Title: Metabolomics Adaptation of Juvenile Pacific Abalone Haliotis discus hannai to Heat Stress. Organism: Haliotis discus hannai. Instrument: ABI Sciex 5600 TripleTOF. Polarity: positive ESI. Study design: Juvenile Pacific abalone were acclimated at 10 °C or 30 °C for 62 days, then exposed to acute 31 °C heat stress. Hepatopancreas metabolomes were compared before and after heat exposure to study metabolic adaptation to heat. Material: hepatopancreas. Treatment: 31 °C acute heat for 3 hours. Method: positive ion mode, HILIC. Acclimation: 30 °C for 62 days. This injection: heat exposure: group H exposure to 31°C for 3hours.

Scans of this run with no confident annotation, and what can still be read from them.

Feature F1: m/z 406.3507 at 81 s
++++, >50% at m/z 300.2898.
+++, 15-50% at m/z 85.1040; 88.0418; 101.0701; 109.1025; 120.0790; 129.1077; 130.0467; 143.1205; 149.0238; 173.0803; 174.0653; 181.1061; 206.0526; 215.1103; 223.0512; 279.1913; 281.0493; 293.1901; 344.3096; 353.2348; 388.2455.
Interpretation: Low-mass fragments fit 143.1205 C7H15N2O+, 109.1025 C8H13+.

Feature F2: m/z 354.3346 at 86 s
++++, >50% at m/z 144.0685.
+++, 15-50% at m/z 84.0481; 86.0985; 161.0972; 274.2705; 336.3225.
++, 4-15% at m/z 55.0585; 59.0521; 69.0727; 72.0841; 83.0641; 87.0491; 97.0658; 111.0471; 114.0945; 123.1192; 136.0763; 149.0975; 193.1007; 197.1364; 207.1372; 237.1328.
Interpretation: Low-mass fragments fit 123.1192 C9H15+, 86.0985 C5H12N+. Commonly read as 86.0985 (leucine or isoleucine immonium), though other structures fit.

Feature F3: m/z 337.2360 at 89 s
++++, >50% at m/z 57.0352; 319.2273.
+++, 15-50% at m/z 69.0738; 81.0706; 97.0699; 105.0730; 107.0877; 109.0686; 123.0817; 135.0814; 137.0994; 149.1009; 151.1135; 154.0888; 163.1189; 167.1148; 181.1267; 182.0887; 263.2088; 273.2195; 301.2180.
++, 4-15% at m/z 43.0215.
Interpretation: Ion formula C20H33O4+; adduct and structure open. Some main peaks are unassigned, so the spectrum may be mixed.

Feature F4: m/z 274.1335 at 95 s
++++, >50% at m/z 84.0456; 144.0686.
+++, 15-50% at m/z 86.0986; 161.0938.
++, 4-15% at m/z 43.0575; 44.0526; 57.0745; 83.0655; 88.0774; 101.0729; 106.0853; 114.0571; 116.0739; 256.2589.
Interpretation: Low-mass fragments fit 114.0571 C5H8NO2+, 88.0774 C4H10NO+, 86.0986 C5H12N+, 84.0456 C4H6NO+. Commonly read as 86.0986 (leucine or isoleucine immonium), 84.0456 (glutamate or glutamine fragment), though other structures fit.

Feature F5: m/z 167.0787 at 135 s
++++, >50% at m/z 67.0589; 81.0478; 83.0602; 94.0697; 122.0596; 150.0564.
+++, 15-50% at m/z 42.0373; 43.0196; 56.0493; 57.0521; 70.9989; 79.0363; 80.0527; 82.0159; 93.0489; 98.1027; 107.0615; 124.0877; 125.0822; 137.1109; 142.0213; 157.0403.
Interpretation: Ion formula C6H12N2NaO2+; adduct and structure open. This ion alone may not settle the call. Some main peaks are unassigned, so the spectrum may be mixed.

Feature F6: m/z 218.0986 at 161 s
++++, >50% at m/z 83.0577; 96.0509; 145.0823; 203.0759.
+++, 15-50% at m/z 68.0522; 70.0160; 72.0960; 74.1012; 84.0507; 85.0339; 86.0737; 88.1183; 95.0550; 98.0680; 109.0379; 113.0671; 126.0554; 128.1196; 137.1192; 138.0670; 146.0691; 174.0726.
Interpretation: No confident match or formula.

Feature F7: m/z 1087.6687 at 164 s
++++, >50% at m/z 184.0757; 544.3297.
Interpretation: Ion formula C56H101N2O14P2+; adduct and structure open. This ion alone may not settle the call.

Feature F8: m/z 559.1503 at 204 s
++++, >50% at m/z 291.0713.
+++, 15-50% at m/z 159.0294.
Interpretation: Ion formula C20H24N8NaO10+; adduct and structure open. (p = 0.99)
